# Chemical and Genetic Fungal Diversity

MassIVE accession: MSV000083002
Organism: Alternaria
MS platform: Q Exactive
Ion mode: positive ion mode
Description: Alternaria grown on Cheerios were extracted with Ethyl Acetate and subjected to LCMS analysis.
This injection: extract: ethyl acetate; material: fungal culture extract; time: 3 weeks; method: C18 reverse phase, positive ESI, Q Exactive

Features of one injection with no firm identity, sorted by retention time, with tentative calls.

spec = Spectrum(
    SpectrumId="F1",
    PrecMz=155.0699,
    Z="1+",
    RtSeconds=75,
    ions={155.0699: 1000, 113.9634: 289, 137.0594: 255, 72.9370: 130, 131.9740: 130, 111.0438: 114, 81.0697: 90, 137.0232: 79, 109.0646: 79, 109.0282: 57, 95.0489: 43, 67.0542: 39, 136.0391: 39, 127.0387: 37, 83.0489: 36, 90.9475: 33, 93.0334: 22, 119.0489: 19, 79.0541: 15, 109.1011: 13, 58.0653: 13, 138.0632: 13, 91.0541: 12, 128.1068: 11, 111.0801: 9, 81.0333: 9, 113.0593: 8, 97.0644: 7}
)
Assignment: Ion C8H11O3+, likely [M+H]+ of C8H10O3; structure open.
Annotated peaks: 67.0542 C5H7+ (loss of C3H4O3) | 79.0541 C6H7+ (loss of C2H4O3) | 81.0697 C6H9+ (loss of C2H2O3) | 83.0489 C5H7O+ (loss of C3H4O2) | 91.0541 C7H7+ (loss of CH2O2 + H2O) | 93.0334 C6H5O+ (loss of C2H6O2) | 95.0489 C6H7O+ (loss of C2H4O2) | 109.0282 C6H5O2+ (loss of C2H6O) | 109.0646 C7H9O+ (loss of CH2O2) | 111.0438 C6H7O2+ (loss of C2H4O) | 119.0489 C8H7O+ (loss of 2 H2O) | 127.0387 C6H7O3+ (loss of C2H4) | 137.0594 C8H9O2+ (loss of H2O) | 155.0699 C8H11O3+ (precursor)

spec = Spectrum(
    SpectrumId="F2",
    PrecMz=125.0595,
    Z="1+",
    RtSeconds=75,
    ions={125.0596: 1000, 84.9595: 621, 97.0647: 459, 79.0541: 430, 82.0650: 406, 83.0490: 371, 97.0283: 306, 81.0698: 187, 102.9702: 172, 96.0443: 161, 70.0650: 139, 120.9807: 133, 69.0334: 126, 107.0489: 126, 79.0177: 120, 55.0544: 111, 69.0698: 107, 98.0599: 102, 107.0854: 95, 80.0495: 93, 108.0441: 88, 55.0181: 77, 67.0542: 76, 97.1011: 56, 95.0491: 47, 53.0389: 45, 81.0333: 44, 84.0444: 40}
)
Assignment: Neutral losses: CO to 97.0647, C2H4 to 97.0283, C2H2O to 83.0490, CH2O2 to 79.0541. Low-mass fragments fit 107.0489 C7H7O+, 97.0647 C6H9O+, 97.0283 C5H5O2+, 96.0443 C5H6NO+, 95.0491 C6H7O+, 84.0444 C4H6NO+, 83.0490 C5H7O+, 81.0698 C6H9+, 81.0333 C5H5O+, 80.0495 C5H6N+, 79.0541 C6H7+, 79.0177 C5H3O+, 69.0698 C5H9+, 69.0334 C4H5O+, 67.0542 C5H7+, 55.0544 C4H7+, 55.0181 C3H3O+, 53.0389 C4H5+.

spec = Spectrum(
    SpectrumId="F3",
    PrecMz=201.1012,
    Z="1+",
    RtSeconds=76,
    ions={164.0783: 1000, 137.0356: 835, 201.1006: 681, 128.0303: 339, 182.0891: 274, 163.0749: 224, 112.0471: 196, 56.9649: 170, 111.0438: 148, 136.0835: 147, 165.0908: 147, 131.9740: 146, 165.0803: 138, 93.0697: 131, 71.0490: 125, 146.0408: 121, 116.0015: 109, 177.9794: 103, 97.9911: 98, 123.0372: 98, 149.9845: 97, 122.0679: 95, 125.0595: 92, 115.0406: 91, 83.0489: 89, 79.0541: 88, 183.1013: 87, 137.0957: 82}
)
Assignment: Low-mass fragments fit 137.0957 C9H13O+, 125.0595 C7H9O2+, 93.0697 C7H9+, 83.0489 C5H7O+, 79.0541 C6H7+, 71.0490 C4H7O+.

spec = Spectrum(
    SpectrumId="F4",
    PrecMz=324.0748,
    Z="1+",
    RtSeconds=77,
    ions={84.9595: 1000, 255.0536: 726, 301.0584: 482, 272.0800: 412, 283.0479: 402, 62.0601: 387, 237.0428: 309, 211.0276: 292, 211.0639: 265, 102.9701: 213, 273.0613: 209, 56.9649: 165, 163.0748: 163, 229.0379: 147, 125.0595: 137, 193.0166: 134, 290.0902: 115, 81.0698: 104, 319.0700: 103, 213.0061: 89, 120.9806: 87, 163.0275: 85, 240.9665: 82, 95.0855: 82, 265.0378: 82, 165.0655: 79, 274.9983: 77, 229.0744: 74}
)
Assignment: Likely calcium adduct ion: CaC13H18NO6+.

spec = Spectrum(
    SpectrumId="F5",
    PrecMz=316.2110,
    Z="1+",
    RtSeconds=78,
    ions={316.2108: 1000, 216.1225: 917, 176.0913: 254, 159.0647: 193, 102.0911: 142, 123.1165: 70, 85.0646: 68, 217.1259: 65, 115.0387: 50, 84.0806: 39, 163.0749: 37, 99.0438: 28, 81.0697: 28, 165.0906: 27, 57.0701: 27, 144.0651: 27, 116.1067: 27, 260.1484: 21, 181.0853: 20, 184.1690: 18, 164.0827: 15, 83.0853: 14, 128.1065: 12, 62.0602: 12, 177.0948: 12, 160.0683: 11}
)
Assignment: [M+H]+ of C16H29NO5; best candidate, uncertain: COC(=O)CCC(=O)OCCN1C(C)(C)CC(O)CC1(C)C.
Chance of each structure for C16H29NO5 [M+H]+: COC(=O)CCC(=O)OCCN1C(C)(C)CC(O)CC1(C)C (0.65) | C=C(CC(=O)OC)OOCCN1C(C)(C)CC(O)CC1(C)C (0.06) | COC(=O)CCC(=O)OCCN1C(C)(C)CCC(O)C1(C)C (0.03) | something else (0.26)
Annotated peaks: 84.0806 C5H10N+ | 85.0646 C5H9O+ | 102.0911 C5H12NO+ | 115.0387 C5H7O3+ | 123.1165 C9H15+ | 159.0647 C7H11O4+ | 163.0749 C10H11O2+ | 176.0913 C7H14NO4+ | 216.1225 C10H18NO4+ | 316.2108 C16H30NO5+ (precursor)

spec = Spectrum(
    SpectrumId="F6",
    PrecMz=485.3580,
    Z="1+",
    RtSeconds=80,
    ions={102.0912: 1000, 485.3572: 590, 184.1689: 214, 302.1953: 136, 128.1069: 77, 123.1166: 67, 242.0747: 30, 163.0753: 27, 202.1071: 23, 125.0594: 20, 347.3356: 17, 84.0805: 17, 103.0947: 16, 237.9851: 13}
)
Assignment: [M+H]+ of C26H48N2O6, probably CC1(C)CC(OC(=O)CCC(=O)OC2CC(C)(C)N(CCO)C(C)(C)C2)CC(C)(C)N1CCO.
Chance of each structure for C26H48N2O6 [M+H]+: CC1(C)CC(OC(=O)CCC(=O)OC2CC(C)(C)N(CCO)C(C)(C)C2)CC(C)(C)N1CCO (0.72) | CCON1C(C)(C)CC(OC(=O)CCC(=O)OC2CC(C)(C)N(OCC)C(C)(C)C2)CC1(C)C (0.04) | something else (0.24)
Annotated peaks: 102.0912 C5H12NO+ | 123.1166 C9H15+ | 128.1069 C7H14NO+ | 184.1689 C11H22NO+ | 302.1953 C15H28NO5+ | 485.3572 C26H49N2O6+ (precursor)

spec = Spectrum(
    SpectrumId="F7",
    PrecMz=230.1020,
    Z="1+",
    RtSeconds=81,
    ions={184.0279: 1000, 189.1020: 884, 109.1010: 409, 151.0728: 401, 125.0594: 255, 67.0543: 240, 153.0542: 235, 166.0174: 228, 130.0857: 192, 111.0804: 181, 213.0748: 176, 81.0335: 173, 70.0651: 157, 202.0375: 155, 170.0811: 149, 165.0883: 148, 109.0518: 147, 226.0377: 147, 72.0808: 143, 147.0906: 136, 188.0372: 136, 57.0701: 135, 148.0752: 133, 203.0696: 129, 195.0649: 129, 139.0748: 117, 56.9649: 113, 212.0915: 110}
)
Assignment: The ion is C10H16NO5+. A better scan would help confirm this.

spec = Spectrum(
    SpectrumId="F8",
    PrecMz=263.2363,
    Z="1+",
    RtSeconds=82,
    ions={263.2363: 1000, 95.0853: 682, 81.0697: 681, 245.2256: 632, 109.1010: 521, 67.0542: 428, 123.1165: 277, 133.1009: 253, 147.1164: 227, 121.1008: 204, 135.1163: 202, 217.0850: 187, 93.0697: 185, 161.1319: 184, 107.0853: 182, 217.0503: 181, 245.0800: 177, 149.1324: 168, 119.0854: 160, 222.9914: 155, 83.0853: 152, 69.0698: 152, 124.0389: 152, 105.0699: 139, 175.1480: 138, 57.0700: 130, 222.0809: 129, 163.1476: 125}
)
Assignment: The ion is C18H31O+. Likely class: Fatty Acyls.
Annotated peaks: 57.0700 C4H9+ | 67.0542 C5H7+ | 69.0698 C5H9+ | 81.0697 C6H9+ | 83.0853 C6H11+ | 93.0697 C7H9+ | 95.0853 C7H11+ | 105.0699 C8H9+ | 107.0853 C8H11+ | 109.1010 C8H13+ | 119.0854 C9H11+ | 121.1008 C9H13+ | 123.1165 C9H15+ | 133.1009 C10H13+ | 135.1163 C10H15+ | 147.1164 C11H15+ | 149.1324 C11H17+ | 161.1319 C12H17+ | 163.1476 C12H19+ | 175.1480 C13H19+ (loss of C5H12O) | 245.2256 C18H29+ (loss of H2O) | 263.2363 C18H31O+ (precursor)

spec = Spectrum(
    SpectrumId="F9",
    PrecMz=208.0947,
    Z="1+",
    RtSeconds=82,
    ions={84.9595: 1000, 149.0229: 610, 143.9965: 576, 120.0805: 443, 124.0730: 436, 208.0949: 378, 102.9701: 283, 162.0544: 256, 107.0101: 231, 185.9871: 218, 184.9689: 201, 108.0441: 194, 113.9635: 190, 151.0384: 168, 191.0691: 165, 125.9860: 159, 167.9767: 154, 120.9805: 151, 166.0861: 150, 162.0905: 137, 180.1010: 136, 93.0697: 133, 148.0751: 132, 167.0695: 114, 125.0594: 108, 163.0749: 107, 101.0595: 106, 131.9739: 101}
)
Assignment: Best ion formula, uncertain: C9H15NNaO3+. Another ion of the same compound would help confirm this. Much of the strong signal is not assigned to this ion.

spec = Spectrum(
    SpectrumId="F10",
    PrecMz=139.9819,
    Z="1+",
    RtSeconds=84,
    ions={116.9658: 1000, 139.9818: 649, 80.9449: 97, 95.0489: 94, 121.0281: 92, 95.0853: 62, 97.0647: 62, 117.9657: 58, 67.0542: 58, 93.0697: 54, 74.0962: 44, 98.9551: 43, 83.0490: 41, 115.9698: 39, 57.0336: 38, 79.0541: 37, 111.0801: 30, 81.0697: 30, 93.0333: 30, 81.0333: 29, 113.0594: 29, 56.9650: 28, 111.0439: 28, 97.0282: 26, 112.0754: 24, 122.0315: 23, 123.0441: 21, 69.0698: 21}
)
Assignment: No confident match or formula.

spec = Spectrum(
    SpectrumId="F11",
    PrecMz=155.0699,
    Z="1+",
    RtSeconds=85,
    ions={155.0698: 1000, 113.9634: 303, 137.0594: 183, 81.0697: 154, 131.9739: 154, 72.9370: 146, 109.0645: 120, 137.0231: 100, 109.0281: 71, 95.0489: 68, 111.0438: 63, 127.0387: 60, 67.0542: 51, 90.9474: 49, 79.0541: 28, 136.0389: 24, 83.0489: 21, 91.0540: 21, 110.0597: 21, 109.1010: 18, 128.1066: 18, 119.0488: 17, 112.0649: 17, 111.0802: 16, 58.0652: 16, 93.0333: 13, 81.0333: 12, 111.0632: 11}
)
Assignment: Ion C8H11O3+, likely [M+H]+ of C8H10O3; structure open.
Annotated peaks: 67.0542 C5H7+ (loss of C3H4O3) | 79.0541 C6H7+ (loss of C2H4O3) | 81.0333 C5H5O+ (loss of C3H6O2) | 81.0697 C6H9+ (loss of C2H2O3) | 83.0489 C5H7O+ (loss of C3H4O2) | 91.0540 C7H7+ (loss of CH2O2 + H2O) | 93.0333 C6H5O+ (loss of C2H6O2) | 95.0489 C6H7O+ (loss of C2H4O2) | 109.0281 C6H5O2+ (loss of C2H6O) | 109.0645 C7H9O+ (loss of CH2O2) | 111.0438 C6H7O2+ (loss of C2H4O) | 111.0802 C7H11O+ (loss of CO2) | 119.0488 C8H7O+ (loss of 2 H2O) | 127.0387 C6H7O3+ (loss of C2H4) | 137.0594 C8H9O2+ (loss of H2O) | 155.0698 C8H11O3+ (precursor)

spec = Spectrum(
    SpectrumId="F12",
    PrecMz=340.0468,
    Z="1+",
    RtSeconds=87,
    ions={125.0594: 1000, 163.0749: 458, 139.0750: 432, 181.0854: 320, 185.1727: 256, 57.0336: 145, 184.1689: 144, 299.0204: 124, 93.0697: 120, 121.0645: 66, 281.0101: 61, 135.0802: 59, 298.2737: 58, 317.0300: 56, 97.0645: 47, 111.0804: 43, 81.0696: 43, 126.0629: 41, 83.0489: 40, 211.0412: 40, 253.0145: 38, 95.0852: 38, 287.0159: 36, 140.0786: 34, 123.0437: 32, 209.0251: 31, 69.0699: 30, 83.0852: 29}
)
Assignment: Low-mass fragments fit 135.0802 C9H11O+, 125.0594 C7H9O2+, 121.0645 C8H9O+, 93.0697 C7H9+, 57.0336 C3H5O+. Candidate ion formulas, none certain: C14H14NO7S+ (score 0.39, explains 79%).

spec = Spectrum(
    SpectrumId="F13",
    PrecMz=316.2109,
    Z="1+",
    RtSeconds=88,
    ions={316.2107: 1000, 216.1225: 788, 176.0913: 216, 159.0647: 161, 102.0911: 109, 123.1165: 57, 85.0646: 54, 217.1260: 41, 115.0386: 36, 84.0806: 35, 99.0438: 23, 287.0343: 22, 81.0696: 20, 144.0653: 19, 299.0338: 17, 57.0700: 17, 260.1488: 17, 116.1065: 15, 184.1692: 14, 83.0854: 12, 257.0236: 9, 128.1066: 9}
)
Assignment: [M+H]+ of C16H29NO5; best candidate, uncertain: COC(=O)CCC(=O)OCCN1C(C)(C)CC(O)CC1(C)C.
Chance of each structure for C16H29NO5 [M+H]+: COC(=O)CCC(=O)OCCN1C(C)(C)CC(O)CC1(C)C (0.66) | C=C(CC(=O)OC)OOCCN1C(C)(C)CC(O)CC1(C)C (0.06) | COC(=O)CCC(=O)OCCN1C(C)(C)CCC(O)C1(C)C (0.03) | something else (0.25)
Annotated peaks: 84.0806 C5H10N+ | 85.0646 C5H9O+ | 102.0911 C5H12NO+ | 115.0386 C5H7O3+ | 123.1165 C9H15+ | 159.0647 C7H11O4+ | 176.0913 C7H14NO4+ | 216.1225 C10H18NO4+ | 316.2107 C16H30NO5+ (precursor)

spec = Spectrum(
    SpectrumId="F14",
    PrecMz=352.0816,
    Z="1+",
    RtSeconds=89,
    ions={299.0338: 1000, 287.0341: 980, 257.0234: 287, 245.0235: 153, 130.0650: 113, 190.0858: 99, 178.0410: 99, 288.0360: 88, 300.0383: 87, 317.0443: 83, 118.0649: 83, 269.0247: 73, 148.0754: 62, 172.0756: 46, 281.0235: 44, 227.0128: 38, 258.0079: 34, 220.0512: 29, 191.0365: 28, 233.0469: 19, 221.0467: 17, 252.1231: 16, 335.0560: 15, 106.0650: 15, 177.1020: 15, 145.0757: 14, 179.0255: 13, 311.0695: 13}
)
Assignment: [M+NH4]+ of C13H16Cl2N2O4; best candidate, uncertain: CC(=O)Nc1ccc(C(O)C(CO)NC(=O)C(Cl)Cl)cc1.
Chance of each structure for C13H16Cl2N2O4 [M+NH4]+: CC(=O)Nc1ccc(C(O)C(CO)NC(=O)C(Cl)Cl)cc1 (0.67) | CC(=O)Nc1cccc(C(O)C(CO)NC(=O)C(Cl)Cl)c1 (in silico) (0.03) | something else (0.30)
Annotated peaks: 118.0649 C8H8N+ | 130.0650 C9H8N+ | 148.0754 C9H10NO+ | 172.0756 C11H10NO+ | 178.0410 C10H9ClN+ | 190.0858 C11H12NO2+ | 245.0235 C10H11Cl2N2O+ | 257.0234 C11H11Cl2N2O+ (loss of C2H9NO3) | 281.0235 C13H11Cl2N2O+ (loss of H9NO3) | 287.0341 C12H13Cl2N2O2+ (loss of CH7NO2) | 299.0338 C13H13Cl2N2O2+ (loss of 2 H2O + NH3) | 317.0443 C13H15Cl2N2O3+ (loss of H2O + NH3)

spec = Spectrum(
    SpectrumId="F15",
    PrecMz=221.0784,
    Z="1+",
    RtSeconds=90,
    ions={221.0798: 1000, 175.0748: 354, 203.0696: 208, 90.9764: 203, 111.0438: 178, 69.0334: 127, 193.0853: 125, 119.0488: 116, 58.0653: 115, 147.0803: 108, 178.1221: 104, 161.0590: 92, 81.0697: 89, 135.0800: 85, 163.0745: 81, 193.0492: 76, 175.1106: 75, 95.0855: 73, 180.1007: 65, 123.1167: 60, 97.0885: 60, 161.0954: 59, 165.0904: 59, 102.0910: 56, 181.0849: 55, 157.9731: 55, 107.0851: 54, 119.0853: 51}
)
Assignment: Possibly a dimer of the ion at 111.0438. Low-mass fragments fit 135.0800 C9H11O+, 119.0853 C9H11+, 111.0438 C6H7O2+, 107.0851 C8H11+, 102.0910 C5H12NO+, 95.0855 C7H11+, 81.0697 C6H9+, 69.0334 C4H5O+, 58.0653 C3H8N+.
